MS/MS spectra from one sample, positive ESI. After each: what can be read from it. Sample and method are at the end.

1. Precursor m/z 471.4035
moz = 453.3730; h = 98
moz = 415.2379; h = 152
moz = 415.1296; h = 311
moz = 396.3828; h = 130
moz = 388.7316; h = 91
moz = 359.0657; h = 167
moz = 356.3865; h = 85
moz = 353.2098; h = 71
moz = 339.0609; h = 69
moz = 289.9458; h = 74
moz = 275.2513; h = 69
moz = 271.2474; h = 111
moz = 201.1289; h = 89
moz = 193.8212; h = 69
moz = 191.1073; h = 109; ion = C12H15O2+
moz = 176.1069; h = 94
moz = 135.0291; h = 1000; ion = C4H7O5+
moz = 117.0182; h = 583; ion = C4H5O4+
moz = 107.0344; h = 87; ion = C3H7O4+
Annotation: Tentative composition C28H55O5+. This scan alone may not settle the call. (p = 0.71). Retention 3184 s.
Chance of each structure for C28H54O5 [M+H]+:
- didodecyl 2-hydroxybutanedioate, CCCCCCCCCCCCOC(=O)CC(O)C(=O)OCCCCCCCCCCCC, p=0.13
- bis(2-butyloctyl) 2-hydroxybutanedioate, CCCCCCC(CCCC)COC(=O)CC(O)C(=O)OCC(CCCC)CCCCCC, p=0.03
- bis(10-methylundecyl) 2-hydroxybutanedioate, CC(C)CCCCCCCCCOC(=O)CC(O)C(=O)OCCCCCCCCCC(C)C, p=0.03
- not listed, p=0.81

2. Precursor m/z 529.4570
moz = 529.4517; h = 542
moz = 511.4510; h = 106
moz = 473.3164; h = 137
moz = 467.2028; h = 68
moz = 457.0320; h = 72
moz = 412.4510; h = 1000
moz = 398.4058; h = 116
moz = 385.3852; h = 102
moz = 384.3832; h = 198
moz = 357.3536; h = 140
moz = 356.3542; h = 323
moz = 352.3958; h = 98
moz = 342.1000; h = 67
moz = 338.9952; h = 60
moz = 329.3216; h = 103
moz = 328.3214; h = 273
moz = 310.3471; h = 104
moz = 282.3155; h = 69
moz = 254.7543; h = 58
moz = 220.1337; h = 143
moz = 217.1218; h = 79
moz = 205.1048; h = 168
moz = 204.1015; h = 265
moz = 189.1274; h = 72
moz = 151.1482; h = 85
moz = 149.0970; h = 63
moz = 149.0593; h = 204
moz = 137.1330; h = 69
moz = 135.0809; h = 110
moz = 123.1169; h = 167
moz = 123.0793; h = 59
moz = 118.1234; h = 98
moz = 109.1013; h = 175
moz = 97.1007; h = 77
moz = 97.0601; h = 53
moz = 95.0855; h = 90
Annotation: Fragments with one fitting formula: 151.1482 C11H19+, 137.1330 C10H17+, 135.0809 C9H11O+, 123.1169 C9H15+, 118.1234 C6H16NO+, 109.1013 C8H13+, 97.1007 C7H13+, 95.0855 C7H11+. No confident formula. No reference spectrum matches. Retention 3187 s.

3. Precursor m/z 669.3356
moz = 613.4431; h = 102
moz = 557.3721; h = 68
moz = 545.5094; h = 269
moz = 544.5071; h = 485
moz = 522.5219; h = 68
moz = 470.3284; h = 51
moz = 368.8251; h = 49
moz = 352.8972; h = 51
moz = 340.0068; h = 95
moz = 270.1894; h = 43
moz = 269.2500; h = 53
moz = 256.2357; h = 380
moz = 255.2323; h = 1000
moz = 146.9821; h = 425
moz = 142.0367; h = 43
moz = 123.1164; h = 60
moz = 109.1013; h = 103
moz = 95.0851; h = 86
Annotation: Fragments with one fitting formula: 123.1164 C9H15+, 109.1013 C8H13+, 95.0851 C7H11+. No confident formula. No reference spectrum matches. Retention 3163 s.

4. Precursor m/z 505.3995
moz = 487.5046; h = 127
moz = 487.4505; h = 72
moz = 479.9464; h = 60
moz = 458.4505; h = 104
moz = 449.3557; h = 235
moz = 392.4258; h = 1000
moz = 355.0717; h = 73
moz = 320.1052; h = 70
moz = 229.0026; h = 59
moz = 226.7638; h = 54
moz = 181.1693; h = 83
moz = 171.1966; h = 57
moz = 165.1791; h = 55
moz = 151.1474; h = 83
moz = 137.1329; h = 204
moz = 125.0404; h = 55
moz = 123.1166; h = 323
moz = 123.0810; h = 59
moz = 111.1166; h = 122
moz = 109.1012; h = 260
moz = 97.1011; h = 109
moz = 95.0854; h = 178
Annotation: Fragments with one fitting formula: 151.1474 C11H19+, 137.1329 C10H17+, 123.1166 C9H15+, 123.0810 C8H11O+, 111.1166 C8H15+, 109.1012 C8H13+, 97.1011 C7H13+, 95.0854 C7H11+. No confident formula. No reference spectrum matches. Retention 3144 s.

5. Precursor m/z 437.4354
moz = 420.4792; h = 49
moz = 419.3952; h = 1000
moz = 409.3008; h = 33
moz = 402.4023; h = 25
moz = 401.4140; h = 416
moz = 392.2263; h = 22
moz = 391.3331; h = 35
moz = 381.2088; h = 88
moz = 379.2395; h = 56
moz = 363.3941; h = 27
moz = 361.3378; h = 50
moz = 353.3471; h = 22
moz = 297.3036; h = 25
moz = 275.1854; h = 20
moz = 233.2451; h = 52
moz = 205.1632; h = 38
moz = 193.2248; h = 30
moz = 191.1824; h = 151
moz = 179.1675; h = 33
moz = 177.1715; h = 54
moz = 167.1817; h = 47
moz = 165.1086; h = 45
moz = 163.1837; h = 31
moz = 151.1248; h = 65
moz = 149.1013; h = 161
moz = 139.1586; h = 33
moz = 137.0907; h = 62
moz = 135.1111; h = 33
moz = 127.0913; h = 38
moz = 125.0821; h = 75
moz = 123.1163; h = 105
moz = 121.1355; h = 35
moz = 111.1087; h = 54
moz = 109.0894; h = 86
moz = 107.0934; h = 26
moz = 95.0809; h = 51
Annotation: Ion formula C29H57O2+; adduct and structure open. This scan alone may not settle the call. Some main peaks are unassigned, so the spectrum may be mixed. Retention 3142 s.

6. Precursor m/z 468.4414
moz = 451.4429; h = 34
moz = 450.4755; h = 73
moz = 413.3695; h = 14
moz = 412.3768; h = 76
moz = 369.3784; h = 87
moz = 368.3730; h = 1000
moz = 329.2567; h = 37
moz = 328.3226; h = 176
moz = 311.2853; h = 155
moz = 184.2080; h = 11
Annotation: Ion formula C29H58NO3+; adduct and structure open. This scan alone may not settle the call. Some main peaks are unassigned, so the spectrum may be mixed. Retention 3157 s.

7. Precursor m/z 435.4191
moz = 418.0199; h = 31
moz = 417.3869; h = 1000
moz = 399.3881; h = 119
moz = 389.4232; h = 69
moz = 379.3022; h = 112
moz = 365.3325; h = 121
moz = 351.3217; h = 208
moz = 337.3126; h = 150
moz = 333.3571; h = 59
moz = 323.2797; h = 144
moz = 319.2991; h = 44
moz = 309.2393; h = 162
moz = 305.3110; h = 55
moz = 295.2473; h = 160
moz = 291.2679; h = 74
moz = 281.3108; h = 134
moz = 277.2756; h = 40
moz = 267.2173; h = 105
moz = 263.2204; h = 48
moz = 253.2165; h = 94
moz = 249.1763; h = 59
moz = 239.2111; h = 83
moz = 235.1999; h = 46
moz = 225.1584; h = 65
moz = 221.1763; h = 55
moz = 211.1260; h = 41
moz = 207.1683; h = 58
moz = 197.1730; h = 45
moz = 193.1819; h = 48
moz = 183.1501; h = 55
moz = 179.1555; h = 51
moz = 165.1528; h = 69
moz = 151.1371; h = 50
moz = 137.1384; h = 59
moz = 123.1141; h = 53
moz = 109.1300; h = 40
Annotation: Ion formula C29H55O2+; adduct and structure open. This scan alone may not settle the call. Some main peaks are unassigned, so the spectrum may be mixed. Retention 3175 s.

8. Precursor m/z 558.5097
moz = 540.5226; h = 1000
moz = 528.7887; h = 225
moz = 478.8946; h = 248
moz = 413.4575; h = 225
moz = 394.4084; h = 389
moz = 369.9041; h = 204
moz = 353.1338; h = 285
moz = 322.1484; h = 221
moz = 312.3467; h = 219
moz = 302.2470; h = 320; ion = C20H32NO+
moz = 296.3331; h = 420
moz = 281.9640; h = 209
moz = 267.2691; h = 552; ion = C18H35O+
moz = 246.1857; h = 360; ion = C16H24NO+
moz = 246.1189; h = 219
moz = 204.1015; h = 375
moz = 154.9445; h = 241
moz = 149.0599; h = 868; ion = C9H9O2+
moz = 135.0807; h = 300; ion = C9H11O+
moz = 123.1169; h = 396; ion = C9H15+
moz = 123.0803; h = 369; ion = C8H11O+
moz = 121.1011; h = 335; ion = C9H13+
moz = 109.1013; h = 587; ion = C8H13+
moz = 95.0847; h = 425; ion = C7H11+
Annotation: Tentative composition C33H68NO5+. This scan alone may not settle the call. (p = 0.72). Retention 3198 s.

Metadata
Source: Homo sapiens
Acquired on: LTQ Orbitrap Velos
Study design: Primary human microvascular endothelial cells were infected with icMERS-CoV or mock-treated, and lipids were profiled over a 0 to 48 h time course. The design compares infected cells with time-matched mock controls to capture the host lipidome response.
Preparation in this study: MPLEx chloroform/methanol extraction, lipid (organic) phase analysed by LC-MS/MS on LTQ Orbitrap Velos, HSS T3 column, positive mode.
Extract: MPLEx chloroform phase (lipids)
Material: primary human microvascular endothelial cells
Time: 36 h
Method: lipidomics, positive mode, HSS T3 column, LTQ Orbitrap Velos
Treatment: icMERS-CoV infection
Data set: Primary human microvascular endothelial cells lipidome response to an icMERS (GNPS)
